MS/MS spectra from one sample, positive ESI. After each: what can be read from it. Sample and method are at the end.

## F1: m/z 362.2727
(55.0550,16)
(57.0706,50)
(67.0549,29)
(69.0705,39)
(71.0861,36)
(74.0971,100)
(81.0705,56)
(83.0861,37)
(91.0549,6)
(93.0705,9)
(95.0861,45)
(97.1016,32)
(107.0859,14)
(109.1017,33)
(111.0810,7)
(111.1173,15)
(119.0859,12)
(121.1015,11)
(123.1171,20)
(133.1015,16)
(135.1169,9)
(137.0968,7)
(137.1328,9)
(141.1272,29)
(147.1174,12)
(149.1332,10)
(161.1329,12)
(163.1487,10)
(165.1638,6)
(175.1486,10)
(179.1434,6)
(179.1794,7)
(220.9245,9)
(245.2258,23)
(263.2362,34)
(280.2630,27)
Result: Fragments with one fitting formula: 161.1329 C12H17+, 149.1332 C11H17+, 147.1174 C11H15+, 137.1328 C10H17+, 137.0968 C9H13O+, 135.1169 C10H15+, 133.1015 C10H13+, 123.1171 C9H15+, 121.1015 C9H13+, 119.0859 C9H11+, 111.1173 C8H15+, 111.0810 C7H11O+, 109.1017 C8H13+, 107.0859 C8H11+, 97.1016 C7H13+, 95.0861 C7H11+, 93.0705 C7H9+, 91.0549 C7H7+, 83.0861 C6H11+, 81.0705 C6H9+, 74.0971 C4H12N+, 71.0861 C5H11+, 69.0705 C5H9+, 67.0549 C5H7+. Retention 502 s.

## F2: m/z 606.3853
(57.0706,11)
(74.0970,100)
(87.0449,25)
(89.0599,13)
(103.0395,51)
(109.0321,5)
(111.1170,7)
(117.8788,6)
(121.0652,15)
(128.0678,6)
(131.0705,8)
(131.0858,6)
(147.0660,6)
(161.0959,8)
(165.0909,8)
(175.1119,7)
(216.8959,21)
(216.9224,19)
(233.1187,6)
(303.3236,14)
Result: Ion formula probably C30H56NO11+. Estimated probability 0.84. Retention 492 s.
Peaks: 57.0706: C4H9+ | 87.0449: C4H7O2+ | 89.0599: C4H9O2+ | 103.0395: C4H7O3+ | 111.1170: C8H15+ | 121.0652: C8H9O+ | 131.0705: C6H11O3+ | 131.0858: C10H11+ | 147.0660: C6H11O4+ | 161.0959: C11H13O+ | 165.0909: C10H13O2+ | 175.1119: C12H15O+ | 233.1187: C14H17O3+

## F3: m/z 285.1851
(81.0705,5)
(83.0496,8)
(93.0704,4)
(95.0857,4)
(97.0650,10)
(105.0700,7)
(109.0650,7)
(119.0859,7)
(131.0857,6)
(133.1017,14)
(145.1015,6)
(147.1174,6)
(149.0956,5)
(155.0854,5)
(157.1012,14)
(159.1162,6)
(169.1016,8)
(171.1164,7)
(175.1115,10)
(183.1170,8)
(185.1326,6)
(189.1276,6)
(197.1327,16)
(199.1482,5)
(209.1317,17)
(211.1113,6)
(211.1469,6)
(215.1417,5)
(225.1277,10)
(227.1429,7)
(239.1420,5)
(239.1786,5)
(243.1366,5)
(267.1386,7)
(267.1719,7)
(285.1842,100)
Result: Ion formula C19H25O2+; adduct and structure open. Estimated probability 1.00. Retention 501 s.
Chance of each structure: Androsta-4,6-diene-3,17-dione, CC12CCC3C(C=CC4=CC(=O)CCC43C)C1CCC2=O as [M+H]+ (25%) | 6beta-hydroxyandrost-4-ene-3,17-dione, CC12CCC3C(CC(O)C4=CC(=O)CCC43C)C1CCC2=O as [M+H-H2O]+ (4%) | CC12CCC3C4(C)CCC(=O)C=C4CCC3(O)C1CCC2=O as [M+H-H2O]+ (3%) | something else (68%)
Peaks: 81.0705: C6H9+ | 83.0496: C5H7O+ | 93.0704: C7H9+ | 95.0857: C7H11+ | 97.0650: C6H9O+ | 105.0700: C8H9+ | 109.0650: C7H9O+ | 119.0859: C9H11+ | 131.0857: C10H11+ | 133.1017: C10H13+ | 145.1015: C11H13+ | 147.1174: C11H15+ | 149.0956: C10H13O+ | 155.0854: C12H11+ | 157.1012: C12H13+ | 169.1016: C13H13+ | 171.1164: C13H15+ | 175.1115: C12H15O+ | 183.1170: C14H15+ | 185.1326: C14H17+ | 189.1276: C13H17O+ (loss of C6H8O) | 197.1327: C15H17+ (loss of C4H8O2) | 199.1482: C15H19+ (loss of C4H6O2) | 225.1277: C16H17O+ (loss of C3H8O) | 227.1429: C16H19O+ (loss of C3H6O) | 285.1842: C19H25O2+ (precursor)

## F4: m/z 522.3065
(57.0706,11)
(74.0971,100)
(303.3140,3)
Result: Ion formula probably C28H44NO8+. Estimated probability 0.53. Retention 444 s.
Peaks: 57.0706: C4H9+ | 74.0971: C4H12N+

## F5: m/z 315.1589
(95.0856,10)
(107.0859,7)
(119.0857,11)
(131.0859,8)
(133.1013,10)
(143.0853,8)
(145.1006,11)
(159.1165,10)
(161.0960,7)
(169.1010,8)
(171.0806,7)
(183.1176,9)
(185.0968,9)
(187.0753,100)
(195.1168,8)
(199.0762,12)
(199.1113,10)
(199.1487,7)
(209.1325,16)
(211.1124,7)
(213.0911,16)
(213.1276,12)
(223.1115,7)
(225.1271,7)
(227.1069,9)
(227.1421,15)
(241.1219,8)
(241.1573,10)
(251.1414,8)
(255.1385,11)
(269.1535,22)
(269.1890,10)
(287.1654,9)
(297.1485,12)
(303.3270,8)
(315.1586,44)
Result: Ion C19H23O4+, likely [M+H]+ of C19H22O4; structure open. Estimated probability 0.76. Retention 464 s.
Chance of each structure for C19H22O4 [M+H]+: CC(=O)c1ccc2c(c1)C(=O)CC1C(C)(C(=O)O)CCCC21C (47%) | something else (53%)
Peaks: 95.0856: C7H11+ | 107.0859: C8H11+ | 119.0857: C9H11+ | 131.0859: C10H11+ | 133.1013: C10H13+ | 143.0853: C11H11+ | 159.1165: C12H15+ | 161.0960: C11H13O+ | 169.1010: C13H13+ | 171.0806: C12H11O+ | 183.1176: C14H15+ | 185.0968: C13H13O+ | 187.0753: C12H11O2+ | 195.1168: C15H15+ | 199.0762: C13H11O2+ | 199.1487: C15H19+ | 209.1325: C16H17+ | 211.1124: C15H15O+ | 213.0911: C14H13O2+ | 213.1276: C15H17O+ | 223.1115: C16H15O+ (loss of C3H8O3) | 225.1271: C16H17O+ (loss of C3H6O3) | 227.1069: C15H15O2+ (loss of C4H8O2) | 255.1385: C17H19O2+ (loss of C2H4O2) | 269.1535: C18H21O2+ (loss of CH2O2) | 287.1654: C18H23O3+ (loss of CO) | 297.1485: C19H21O3+ (loss of H2O) | 315.1586: C19H23O4+ (precursor)

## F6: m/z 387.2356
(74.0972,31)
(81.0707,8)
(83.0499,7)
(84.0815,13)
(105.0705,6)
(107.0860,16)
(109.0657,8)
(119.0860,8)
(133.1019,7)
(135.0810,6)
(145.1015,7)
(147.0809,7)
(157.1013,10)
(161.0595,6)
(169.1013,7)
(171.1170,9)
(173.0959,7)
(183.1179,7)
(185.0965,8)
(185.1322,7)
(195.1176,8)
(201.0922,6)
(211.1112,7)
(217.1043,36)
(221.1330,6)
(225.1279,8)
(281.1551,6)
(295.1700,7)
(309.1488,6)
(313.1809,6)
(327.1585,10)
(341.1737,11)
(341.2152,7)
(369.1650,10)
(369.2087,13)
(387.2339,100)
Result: Fragments with one fitting formula: 171.1170 C13H15+, 169.1013 C13H13+, 157.1013 C12H13+, 145.1015 C11H13+, 135.0810 C9H11O+, 133.1019 C10H13+, 119.0860 C9H11+, 109.0657 C7H9O+, 107.0860 C8H11+, 105.0705 C8H9+, 84.0815 C5H10N+, 83.0499 C5H7O+, 74.0972 C4H12N+. Possible markers: 84.0815 (lysine or pipecolate immonium). Retention 442 s.

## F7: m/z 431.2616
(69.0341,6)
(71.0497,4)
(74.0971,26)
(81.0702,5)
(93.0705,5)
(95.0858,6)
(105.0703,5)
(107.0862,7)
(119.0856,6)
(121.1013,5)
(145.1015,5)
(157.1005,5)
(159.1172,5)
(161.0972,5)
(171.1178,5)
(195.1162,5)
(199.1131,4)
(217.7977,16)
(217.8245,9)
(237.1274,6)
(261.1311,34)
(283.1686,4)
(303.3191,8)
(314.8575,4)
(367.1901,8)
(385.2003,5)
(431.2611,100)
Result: Fragments with one fitting formula: 171.1178 C13H15+, 159.1172 C12H15+, 145.1015 C11H13+, 121.1013 C9H13+, 119.0856 C9H11+, 107.0862 C8H11+, 105.0703 C8H9+, 95.0858 C7H11+, 93.0705 C7H9+, 81.0702 C6H9+, 74.0971 C4H12N+, 71.0497 C4H7O+, 69.0341 C4H5O+. Retention 447 s.

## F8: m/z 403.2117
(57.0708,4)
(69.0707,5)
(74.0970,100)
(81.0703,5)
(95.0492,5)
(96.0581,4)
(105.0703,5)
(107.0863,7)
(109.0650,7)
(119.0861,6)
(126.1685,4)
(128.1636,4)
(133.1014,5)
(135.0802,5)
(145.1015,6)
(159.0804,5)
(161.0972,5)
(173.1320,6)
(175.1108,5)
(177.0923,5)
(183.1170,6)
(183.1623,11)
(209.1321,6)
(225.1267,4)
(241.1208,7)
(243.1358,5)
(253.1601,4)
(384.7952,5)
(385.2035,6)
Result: Ion formula probably C23H31O6+. Much of the strong signal is not assigned to this ion. Retention 460 s.

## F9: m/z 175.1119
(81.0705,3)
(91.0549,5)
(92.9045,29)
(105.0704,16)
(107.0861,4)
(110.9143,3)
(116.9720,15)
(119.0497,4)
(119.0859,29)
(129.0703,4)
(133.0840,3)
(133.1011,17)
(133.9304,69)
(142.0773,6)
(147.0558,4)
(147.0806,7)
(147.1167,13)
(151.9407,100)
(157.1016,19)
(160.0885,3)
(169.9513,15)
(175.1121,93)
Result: Ion formula C12H15O+; adduct and structure open. Retention 497 s.

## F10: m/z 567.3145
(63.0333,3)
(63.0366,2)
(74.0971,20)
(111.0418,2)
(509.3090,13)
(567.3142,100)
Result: Ion formula probably C28H48NaO10+. This ion alone may not settle the call. Retention 490 s.

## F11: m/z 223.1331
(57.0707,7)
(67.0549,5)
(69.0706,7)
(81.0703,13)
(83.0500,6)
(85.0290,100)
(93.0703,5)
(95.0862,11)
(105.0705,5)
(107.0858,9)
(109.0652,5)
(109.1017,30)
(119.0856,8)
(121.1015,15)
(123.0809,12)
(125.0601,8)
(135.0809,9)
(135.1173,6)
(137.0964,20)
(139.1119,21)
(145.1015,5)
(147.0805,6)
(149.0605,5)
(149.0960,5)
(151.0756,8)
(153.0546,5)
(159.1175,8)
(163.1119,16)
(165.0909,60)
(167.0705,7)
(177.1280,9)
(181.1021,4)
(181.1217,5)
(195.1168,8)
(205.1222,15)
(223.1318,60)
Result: Mass differences fit H2O to 205.1222, C2H4O2 to 163.1119. Fragments with one fitting formula: 163.1119 C11H15O+, 159.1175 C12H15+, 153.0546 C8H9O3+, 147.0805 C10H11O+, 139.1119 C9H15O+, 137.0964 C9H13O+, 135.1173 C10H15+, 135.0809 C9H11O+, 125.0601 C7H9O2+, 123.0809 C8H11O+, 121.1015 C9H13+, 119.0856 C9H11+, 109.1017 C8H13+, 109.0652 C7H9O+, 107.0858 C8H11+, 95.0862 C7H11+, 85.0290 C4H5O2+, 81.0703 C6H9+, 69.0706 C5H9+. Retention 438 s.

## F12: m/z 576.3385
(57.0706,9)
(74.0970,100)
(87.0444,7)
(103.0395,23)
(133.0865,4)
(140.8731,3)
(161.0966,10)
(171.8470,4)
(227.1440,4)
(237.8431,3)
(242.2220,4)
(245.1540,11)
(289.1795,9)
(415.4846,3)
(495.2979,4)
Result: Ion formula C28H50NO11+; adduct and structure open. A better scan would help confirm this. Estimated probability 0.93. Retention 469 s.
Peaks: 57.0706: C4H9+ | 87.0444: C4H7O2+ | 103.0395: C4H7O3+ | 133.0865: C6H13O3+ | 161.0966: C11H13O+ | 227.1440: C16H19O+ | 245.1540: C16H21O2+ | 495.2979: C27H43O8+ (loss of CH7NO3)

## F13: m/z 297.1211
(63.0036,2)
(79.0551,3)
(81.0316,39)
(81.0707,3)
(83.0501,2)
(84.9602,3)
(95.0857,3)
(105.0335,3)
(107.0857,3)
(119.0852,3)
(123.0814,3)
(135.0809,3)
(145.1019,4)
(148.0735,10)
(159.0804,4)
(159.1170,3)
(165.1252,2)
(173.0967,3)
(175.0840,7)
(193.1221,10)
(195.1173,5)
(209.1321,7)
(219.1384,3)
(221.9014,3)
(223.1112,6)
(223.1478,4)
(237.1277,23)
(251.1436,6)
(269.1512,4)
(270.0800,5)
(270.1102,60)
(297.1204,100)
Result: Ion C15H18N2NaO3+, likely [M+Na]+ of C15H18N2O3; structure open. Estimated probability 0.76. Retention 450 s.
Peaks: 79.0551: C6H7+ | 81.0316: C3H6NaO+ | 81.0707: C6H9+ | 95.0857: C7H11+ | 105.0335: C7H5O+ | 107.0857: C8H11+ | 119.0852: C9H11+ | 123.0814: C8H11O+ | 135.0809: C9H11O+ | 145.1019: C11H13+ | 148.0735: C7H11NNaO+ | 159.0804: C11H11O+ | 159.1170: C12H15+ | 173.0967: C12H13O+ | 175.0840: C8H12N2NaO+ | 193.1221: C12H17O2+ | 270.1102: C14H17NNaO3+ (loss of HCN) | 297.1204: C15H18N2NaO3+ (precursor)

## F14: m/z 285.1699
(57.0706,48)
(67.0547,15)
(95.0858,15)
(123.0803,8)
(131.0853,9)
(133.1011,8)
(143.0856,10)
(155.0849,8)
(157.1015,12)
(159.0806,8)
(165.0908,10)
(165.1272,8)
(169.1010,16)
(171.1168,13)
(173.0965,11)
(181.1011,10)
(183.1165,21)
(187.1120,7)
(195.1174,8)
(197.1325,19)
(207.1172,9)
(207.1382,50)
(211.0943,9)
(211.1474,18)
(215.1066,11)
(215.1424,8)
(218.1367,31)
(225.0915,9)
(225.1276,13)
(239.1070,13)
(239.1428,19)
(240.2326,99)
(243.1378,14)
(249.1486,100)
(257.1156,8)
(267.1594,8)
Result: Ion C15H25O5+, likely [M+H]+ of C15H24O5; structure open. Estimated probability 0.78. Retention 441 s.
Peaks: 57.0706: C4H9+ | 67.0547: C5H7+ | 95.0858: C7H11+ | 123.0803: C8H11O+ | 131.0853: C10H11+ | 133.1011: C10H13+ | 143.0856: C11H11+ | 157.1015: C12H13+ | 165.0908: C10H13O2+ | 165.1272: C11H17O+ | 169.1010: C13H13+ | 171.1168: C13H15+ | 173.0965: C12H13O+ | 181.1011: C14H13+ | 183.1165: C14H15+ | 187.1120: C13H15O+ (loss of C2H10O4) | 195.1174: C15H15+ (loss of H10O5) | 207.1382: C13H19O2+ (loss of C2H6O3) | 215.1066: C14H15O2+ (loss of CH10O3) | 249.1486: C15H21O3+ (loss of 2 H2O) | 267.1594: C15H23O4+ (loss of H2O)

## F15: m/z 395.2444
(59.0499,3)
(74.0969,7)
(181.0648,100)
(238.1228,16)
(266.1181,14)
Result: Tentative formulas, best first: C23H31N4O2+ 0.82. If right, neutral C23H30N4O2, [M+H]+. Under C23H31N4O2+: assigned ions: 266.1181 C17H16NO2+, 238.1228 C16H16NO+, 181.0648 C13H9O+, 74.0969 C4H12N+. Retention 458 s.

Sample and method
Source given for the study: environmental samples
Mass spectrometer: Q Exactive HF
Preparation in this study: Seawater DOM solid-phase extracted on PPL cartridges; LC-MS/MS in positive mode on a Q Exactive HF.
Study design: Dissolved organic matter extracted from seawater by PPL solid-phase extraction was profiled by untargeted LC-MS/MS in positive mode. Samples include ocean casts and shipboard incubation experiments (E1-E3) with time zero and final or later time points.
This injection: extract: PPL solid-phase extraction; setting: incubation experiment E1; method: LC-MS/MS positive mode, Q Exactive HF; material: seawater dissolved organic matter
Study: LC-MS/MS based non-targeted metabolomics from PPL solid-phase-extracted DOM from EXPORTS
